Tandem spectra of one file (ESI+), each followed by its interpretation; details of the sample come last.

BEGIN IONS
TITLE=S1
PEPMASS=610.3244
533.2706 100 C29H41O9+ (loss of C2H7NO2)
295.1682 66
267.1719 59 C19H23O+
313.1766 47 C20H25O3+
534.2707 36 C28H40NO9+ (loss of C3H8O2)
161.0976 34 C11H13O+
285.1852 32 C19H25O2+
283.1682 26 C19H23O2+
311.1617 22 C20H23O3+
373.1986 18 C22H29O5+
277.1576 18 C20H21O+
149.0984 18
433.2250 18 C24H33O7+ (loss of C7H15NO4)
531.2570 17 C29H39O9+ (loss of C2H9NO2)
296.1702 16
355.1893 15 C22H27O4+
177.0922 15 C11H13O2+
239.1412 14 C17H19O+
329.1743 14 C20H25O4+
225.1267 14 C16H17O+
229.1215 14 C15H17O2+
173.0987 13
END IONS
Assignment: Composition C31H48NO11+; not identified further. A better scan would help confirm this. Estimated probability 0.97. It comes off at 130 s.

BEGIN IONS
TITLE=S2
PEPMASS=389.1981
389.1945 100 C22H29O6+ (precursor)
231.1016 45 C14H15O3+ (loss of C8H14O3)
149.0243 40 C8H5O3+
329.1745 32 C20H25O4+ (loss of C2H4O2)
291.1241 30 C16H19O5+ (loss of C6H10O)
149.0950 26 C10H13O+
283.1698 26 C19H23O2+ (loss of C3H6O4)
121.1002 22 C9H13+
109.0627 22 C7H9O+
311.1617 21 C20H23O3+ (loss of C2H6O3)
331.1877 19 C20H27O4+ (loss of C2H2O2)
241.1207 19 C16H17O2+ (loss of C6H12O4)
151.0758 18 C9H11O2+
125.0570 18
227.1448 17 C16H19O+ (loss of C6H10O5)
173.0952 16 C12H13O+
213.1282 16 C15H17O+ (loss of C7H12O5)
139.0769 15 C8H11O2+
95.0862 14 C7H11+
193.0871 14 C11H13O3+ (loss of C11H16O3)
209.1366 13 C9H21O5+ (loss of C13H8O)
181.0838 13 C10H13O3+
END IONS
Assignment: Ion C22H29O6+, likely [M+H]+ of C22H28O6; structure open. A better scan would help confirm this. Estimated probability 0.71. It comes off at 131 s.

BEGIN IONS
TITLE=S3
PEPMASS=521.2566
131.0486 100 C9H7O+
521.2511 28 C31H37O7+ (precursor)
132.0518 14
313.1803 11 C20H25O3+
295.1699 9
267.1718 8 C19H23O+
285.1825 6 C19H25O2+
201.1284 5 C14H17O+
257.1889 5 C18H25O+
389.1921 4
165.0901 4
225.1613 4
229.1601 4
239.1448 4
257.1479 3
103.0536 3
173.1367 3
296.1705 3
314.1862 2
171.1182 2
217.1194 2
229.1243 2
END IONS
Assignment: Tentative composition C31H37O7+. A better scan would help confirm this. Estimated probability 0.69. It comes off at 132 s.

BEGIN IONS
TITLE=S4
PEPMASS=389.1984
389.1928 100 C22H29O6+ (precursor)
329.1729 27 C20H25O4+ (loss of C2H4O2)
231.1027 26 C14H15O3+ (loss of C8H14O3)
291.1207 24 C16H19O5+ (loss of C6H10O)
149.0228 23 C8H5O3+
149.0948 19 C10H13O+
283.1671 18 C19H23O2+ (loss of C3H6O4)
311.1617 17 C20H23O3+ (loss of C2H6O3)
255.1381 15 C17H19O2+ (loss of C5H10O4)
121.1009 13 C9H13+
109.0654 13 C7H9O+
203.1075 12 C13H15O2+ (loss of C9H14O4)
245.1532 12 C16H21O2+ (loss of C6H8O4)
331.1872 12 C20H27O4+ (loss of C2H2O2)
189.0898 12 C12H13O2+
151.0737 11 C9H11O2+
181.0865 11 C10H13O3+
227.1420 11 C16H19O+ (loss of C6H10O5)
205.1243 10 C13H17O2+ (loss of C9H12O4)
125.0620 10
213.1256 10 C15H17O+ (loss of C7H12O5)
107.0848 10 C8H11+
END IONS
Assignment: Ion C22H29O6+, likely [M+H]+ of C22H28O6; structure open. Estimated probability 0.75. It comes off at 133 s.

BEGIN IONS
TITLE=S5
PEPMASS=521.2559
131.0489 100 C9H7O+
521.2503 38 C31H37O7+ (precursor)
132.0521 11
267.1741 9 C19H23O+
313.1783 9 C20H25O3+
295.1673 7
257.1906 4 C18H25O+
285.1845 4 C19H25O2+
201.1278 4
177.0891 4
257.1514 4
239.1409 3
249.1639 3
213.1264 3
103.0537 3
229.1582 3
225.1623 3
215.1430 3
296.1707 3
207.1052 3
331.1889 3
253.1609 2
END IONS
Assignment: Tentative composition C31H37O7+. A better scan would help confirm this. Estimated probability 0.65. It comes off at 134 s.

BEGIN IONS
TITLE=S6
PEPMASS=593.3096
355.1722 100
293.1514 92
311.1619 89
265.1580 76 C19H21O+
475.2333 69
313.1841 59 C13H29O8+
295.1658 45
211.1083 41 C10H15N2O3+
83.0477 38 C5H7O+
247.1530 34 C12H23O5+
267.1752 31 C19H23O+
253.1255 31 C10H21O7+
373.1982 29
354.1755 29 C14H28NO9+
285.1845 25 C19H25O2+
353.1776 24
284.1673 23
227.1053 23 C15H15O2+
239.1719 23
416.2047 23 C23H30NO6+ (loss of C7H15NO4)
239.1496 22 C10H23O6+
357.1606 20
END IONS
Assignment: Tentative composition C30H45N2O10+. This ion alone may not settle the call. Estimated probability 0.78. It comes off at 135 s.

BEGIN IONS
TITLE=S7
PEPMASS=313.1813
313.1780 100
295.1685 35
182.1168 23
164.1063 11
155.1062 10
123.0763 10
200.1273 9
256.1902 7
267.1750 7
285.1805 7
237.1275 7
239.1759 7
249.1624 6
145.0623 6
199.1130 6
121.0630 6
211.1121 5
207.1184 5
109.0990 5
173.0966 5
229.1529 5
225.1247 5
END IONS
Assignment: Tentative composition C20H25O3+. It comes off at 135 s.

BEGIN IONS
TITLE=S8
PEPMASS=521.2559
131.0491 100 C9H7O+
521.2511 39 C31H37O7+ (precursor)
132.0523 10
267.1731 10 C19H23O+
313.1789 9 C20H25O3+
295.1678 7
285.1853 5 C19H25O2+
257.1894 4 C18H25O+
103.0540 3
201.1272 3
165.0921 3
171.1178 3
225.1628 3
239.1444 3
213.1269 3
257.1530 3
249.1626 2
177.0902 2
225.1277 2
229.1242 2
277.1588 2
268.1774 2
END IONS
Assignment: Tentative composition C31H37O7+. A better scan would help confirm this. Estimated probability 0.58. It comes off at 136 s.

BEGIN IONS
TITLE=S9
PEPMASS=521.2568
131.0495 100 C9H7O+
521.2518 52 C31H37O7+ (precursor)
132.0522 11
267.1737 10 C19H23O+
313.1795 10 C20H25O3+
295.1690 8
285.1847 7 C19H25O2+
257.1893 6 C18H25O+
201.1272 4 C14H17O+
225.1629 4
165.0906 4
103.0532 3
171.1166 3
249.1632 3
239.1415 3
177.0911 3
257.1528 3
213.1268 3
229.1231 3
225.1271 3
215.1430 2
229.1592 2
END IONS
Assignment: Tentative composition C31H37O7+. A better scan would help confirm this. Estimated probability 0.53. It comes off at 137 s.

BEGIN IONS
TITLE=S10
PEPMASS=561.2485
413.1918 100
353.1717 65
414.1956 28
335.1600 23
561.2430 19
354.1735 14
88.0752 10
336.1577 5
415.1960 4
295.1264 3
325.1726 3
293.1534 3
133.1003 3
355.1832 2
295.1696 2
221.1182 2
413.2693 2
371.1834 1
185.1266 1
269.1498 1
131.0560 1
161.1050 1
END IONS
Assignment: Tentative composition C31H38NaO8+. Estimated probability 0.61. It comes off at 138 s.

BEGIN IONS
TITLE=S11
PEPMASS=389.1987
331.1893 100 C20H27O4+ (loss of C2H2O2)
389.1944 30 C22H29O6+ (precursor)
313.1785 22 C20H25O3+ (loss of C2H4O3)
229.1578 15 C16H21O+ (loss of C6H8O5)
285.1844 13 C19H25O2+ (loss of C3H4O4)
332.1924 12
231.1022 12 C14H15O3+ (loss of C8H14O3)
149.0229 11 C8H5O3+
227.1405 10 C16H19O+ (loss of C6H10O5)
295.1664 10
283.1665 10 C19H23O2+ (loss of C3H6O4)
203.1427 10 C14H19O+ (loss of C8H10O5)
161.0943 9 C11H13O+
149.0954 8 C10H13O+
255.1380 8 C17H19O2+ (loss of C5H10O4)
291.1208 8 C16H19O5+ (loss of C6H10O)
121.0998 8 C9H13+
155.0707 8 C8H11O3+
175.1114 7 C12H15O+
267.1712 7 C19H23O+ (loss of C3H6O5)
245.1539 7 C16H21O2+ (loss of C6H8O4)
147.1158 7 C11H15+
END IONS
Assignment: Tentative composition C22H29O6+. A better scan would help confirm this. Estimated probability 0.70. It comes off at 139 s.

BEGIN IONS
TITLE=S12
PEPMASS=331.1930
313.1781 100 C20H25O3+ (loss of H2O)
229.1577 45 C16H21O+ (loss of C4H6O3)
221.1144 36 C13H17O3+ (loss of C7H10O)
211.1493 29 C16H19+ (loss of C4H8O4)
331.1894 29 C20H27O4+ (precursor)
147.1156 24 C11H15+ (loss of C9H12O4)
295.1657 24
314.1813 22
246.1609 22
227.1440 20 C16H19O+ (loss of C4H8O3)
149.0596 20 C9H9O2+ (loss of C11H18O2)
203.1426 18 C14H19O+ (loss of C6H8O3)
185.1336 18 C14H17+ (loss of C6H10O4)
213.1266 17 C15H17O+ (loss of C5H10O3)
267.1772 17
187.1133 17 C13H15O+ (loss of C7H12O3)
155.0701 17 C8H11O3+ (loss of C12H16O)
157.1037 17
255.1369 14 C17H19O2+ (loss of C3H8O2)
145.1000 13 C11H13+ (loss of C9H14O4)
245.1531 12 C16H21O2+ (loss of C4H6O2)
285.1815 12 C19H25O2+ (loss of CH2O2)
END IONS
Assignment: Tentative composition C20H27O4+. Estimated probability 0.80. It comes off at 139 s.

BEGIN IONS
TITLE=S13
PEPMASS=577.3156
88.0741 100 C4H10NO+
233.1895 17 C16H25O+
453.1919 17
353.1730 13
293.1564 11
413.1976 10
313.1818 9
575.2209 8
265.1567 8
389.1932 7
131.0498 7 C9H7O+
285.1829 6
454.1996 6
393.1648 5 C19H25N2O7+ (loss of C11H20O2)
393.1863 5
451.2071 5
198.1332 5
311.1665 5
463.1968 5 C24H31O9+ (loss of C6H14N2)
97.0665 4
89.0784 4
369.1452 4
END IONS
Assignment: Tentative composition C30H45N2O9+. This ion alone may not settle the call. Estimated probability 0.75. It comes off at 140 s.

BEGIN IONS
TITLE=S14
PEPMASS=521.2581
131.0498 100 C9H7O+
521.2532 67 C31H37O7+ (precursor)
313.1791 9 C20H25O3+
267.1737 9 C19H23O+
132.0525 9
295.1685 7
285.1848 6 C19H25O2+
257.1896 5 C18H25O+
201.1272 4 C14H17O+
225.1635 3
249.1635 3
103.0537 3
171.1168 3
165.0906 3
239.1428 3
229.1591 3
177.0911 3
229.1227 2
331.1891 2
257.1535 2
215.1432 2
213.1276 2
END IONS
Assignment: Tentative composition C31H37O7+. A better scan would help confirm this. Estimated probability 0.59. It comes off at 140 s.

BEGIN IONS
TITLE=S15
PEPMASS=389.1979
331.1893 100 C20H27O4+ (loss of C2H2O2)
389.1932 27 C22H29O6+ (precursor)
313.1773 24 C20H25O3+ (loss of C2H4O3)
161.0960 12 C11H13O+
187.1102 11 C13H15O+
295.1685 11
149.0227 10 C8H5O3+
332.1908 10
285.1857 9 C19H25O2+ (loss of C3H4O4)
231.1010 9 C14H15O3+ (loss of C8H14O3)
175.1110 9 C12H15O+
203.1440 9 C14H19O+ (loss of C8H10O5)
267.1743 9 C19H23O+ (loss of C3H6O5)
291.1216 9 C16H19O5+ (loss of C6H10O)
155.0712 9 C8H11O3+
227.1424 9 C16H19O+ (loss of C6H10O5)
229.1571 8 C16H21O+ (loss of C6H8O5)
245.1520 8 C16H21O2+ (loss of C6H8O4)
121.1010 7 C9H13+
255.1347 7 C17H19O2+ (loss of C5H10O4)
181.0849 7 C10H13O3+
133.1010 6 C10H13+
END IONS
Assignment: Tentative composition C22H29O6+. A better scan would help confirm this. Estimated probability 0.71. It comes off at 140 s.

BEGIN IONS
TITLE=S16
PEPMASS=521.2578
131.0498 100 C9H7O+
521.2531 64 C31H37O7+ (precursor)
313.1788 9 C20H25O3+
267.1737 9 C19H23O+
132.0521 8
295.1686 7
285.1843 6 C19H25O2+
257.1890 4 C18H25O+
201.1272 4
249.1626 3
103.0534 3
165.0905 3
225.1633 3
239.1428 3
171.1165 3
257.1525 2
177.0904 2
229.1226 2
213.1273 2
229.1580 2
215.1430 2
225.1268 2
END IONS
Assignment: Tentative composition C31H37O7+. A better scan would help confirm this. Estimated probability 0.58. It comes off at 142 s.

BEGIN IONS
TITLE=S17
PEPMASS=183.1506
156.1375 100 C9H18NO+ (loss of HCN)
183.1486 37 C10H19N2O+ (precursor)
72.0802 30 C4H10N+ (loss of C6H9NO)
85.0645 8 C5H9O+ (loss of C5H10N2)
141.9549 6
159.9725 5
157.1376 5
97.9631 2
73.0805 2
72.0205 2
112.9551 2
91.9914 1
90.9476 1
148.9805 1
153.1217 1
123.0792 1
167.0527 1
164.9652 1
131.9768 1
157.0255 1
87.9600 1
END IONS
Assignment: Ion C10H19N2O+, likely [M+H]+ of C10H18N2O; structure open. A better scan would help confirm this. Estimated probability 0.91. It comes off at 142 s.
Ranked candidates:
N-(1-cyano-2-methylpropyl)-3-methylbutanamide, CC(C)CC(=O)NC(C#N)C(C)C as [M+H]+ (0.07)
Valrocemide, CCCC(CCC)C(=O)NCC(N)=O as [M+H-H2O]+ (0.04)
N-(1-cyano-2-methylpropyl)-2,2-dimethylpropanamide, CC(C)C(C#N)NC(=O)C(C)(C)C as [M+H]+ (0.03)
other (0.86)

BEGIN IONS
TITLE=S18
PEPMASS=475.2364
295.1689 100
313.1784 27 C20H25O3+ (loss of C6H10O5)
267.1732 25 C19H23O+
355.1886 12 C22H27O4+ (loss of C4H8O4)
277.1599 11 C20H21O+ (loss of C6H14O7)
357.1849 8 C25H25O2+ (loss of CH10O6)
237.1254 6 C17H17O+
373.1966 6 C22H29O5+ (loss of C4H6O3)
383.2225 5 C24H31O4+ (loss of C2H4O4)
225.1254 5 C16H17O+
285.1859 4 C19H25O2+ (loss of C7H10O6)
253.1205 4
239.1762 4
249.1622 4
227.1063 3
365.2099 3
239.1454 3
211.1136 3
327.1952 3
273.1087 3
239.1057 3
175.0753 2
END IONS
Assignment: Tentative composition C26H35O8+. A better scan would help confirm this. Estimated probability 0.79. It comes off at 147 s.

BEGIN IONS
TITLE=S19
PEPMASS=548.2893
311.1633 100 C20H23O3+
293.1529 45 C20H21O2+
312.1667 23
265.1578 21 C19H21O+
275.1373 16
283.1677 13 C19H23O2+
371.1830 12 C22H27O5+ (loss of C7H15NO4)
353.1730 11 C22H25O4+ (loss of C7H17NO5)
294.1554 10
247.1475 8 C19H19+
158.0007 8
313.1754 6
237.1640 5 C18H21+
83.0481 5 C5H7O+
251.1410 5 C18H19O+
393.2036 5
223.1122 5 C16H15O+
161.0949 4 C11H13O+
159.9970 4
266.1624 4
195.1152 4 C15H15+
471.2348 4 C27H35O7+ (loss of C2H7NO2)
END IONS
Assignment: Ion C29H42NO9+, likely [M+NH4]+ of C29H38O9; structure open. A better scan would help confirm this. Estimated probability 0.77. It comes off at 149 s.

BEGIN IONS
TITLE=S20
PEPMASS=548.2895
311.1641 100 C20H23O3+
293.1532 40 C20H21O2+
312.1667 22
265.1581 18 C19H21O+
275.1375 15
371.1831 12 C22H27O5+ (loss of C7H15NO4)
283.1689 11 C19H23O2+
353.1736 9 C22H25O4+ (loss of C7H17NO5)
294.1557 9
247.1474 7 C19H19+
471.2342 6 C27H35O7+ (loss of C2H7NO2)
251.1423 5 C18H19O+
237.1630 5 C18H21+
83.0484 5 C5H7O+
411.2151 4 C25H31O5+ (loss of C4H11NO4)
161.0968 4
393.2050 4
266.1622 4
233.1319 4
157.9995 3
175.0749 3
223.1117 3
END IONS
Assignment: Ion C29H42NO9+, likely [M+NH4]+ of C29H38O9; structure open. A better scan would help confirm this. Estimated probability 0.84. It comes off at 150 s.

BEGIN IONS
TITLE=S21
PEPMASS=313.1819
313.1783 100 C20H25O3+ (precursor)
295.1666 21
267.1742 19 C19H23O+ (loss of CH2O2)
229.1626 9
285.1814 8 C19H25O2+ (loss of CO)
161.0975 7 C11H13O+ (loss of C9H12O2)
159.0801 7 C11H11O+ (loss of C9H14O2)
229.1847 6
207.1175 5 C16H15+ (loss of C4H10O3)
107.0882 5
123.0784 5 C8H11O+ (loss of C12H14O2)
123.0451 5 C7H7O2+ (loss of C13H18O)
277.1581 5 C20H21O+ (loss of 2 H2O)
185.1403 5
253.1428 5
225.1340 5
253.1627 4
149.0603 4 C9H9O2+ (loss of C11H16O)
239.1772 4 C18H23+ (loss of C2H2O3)
237.1250 4 C17H17O+ (loss of C3H8O2)
197.1419 4
199.1107 4 C14H15O+ (loss of C6H10O2)
END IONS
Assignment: Tentative composition C20H25O3+. Estimated probability 0.87. It comes off at 150 s.

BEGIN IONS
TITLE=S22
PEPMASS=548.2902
311.1652 100 C20H23O3+
293.1539 32 C20H21O2+
312.1671 18
265.1590 15 C19H21O+
275.1378 13
283.1690 10 C19H23O2+
371.1845 10 C22H27O5+ (loss of C7H15NO4)
353.1742 8 C22H25O4+ (loss of C7H17NO5)
294.1569 7
247.1477 6 C19H19+
471.2363 5 C27H35O7+ (loss of C2H7NO2)
251.1425 4 C18H19O+
411.2150 4
237.1635 4
393.2041 4
266.1621 3
233.1321 3
223.1119 3
161.0962 3
195.1165 3
83.0483 3
276.1407 3
END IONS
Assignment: Ion C29H42NO9+, likely [M+NH4]+ of C29H38O9; structure open. A better scan would help confirm this. Estimated probability 0.83. It comes off at 151 s.

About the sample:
Sample origin: Euphorbia abdelkuri
MS platform: Maxis II q-TOF
Preparation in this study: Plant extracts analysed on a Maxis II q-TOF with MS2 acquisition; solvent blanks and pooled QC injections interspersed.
Data set: Various plant parts
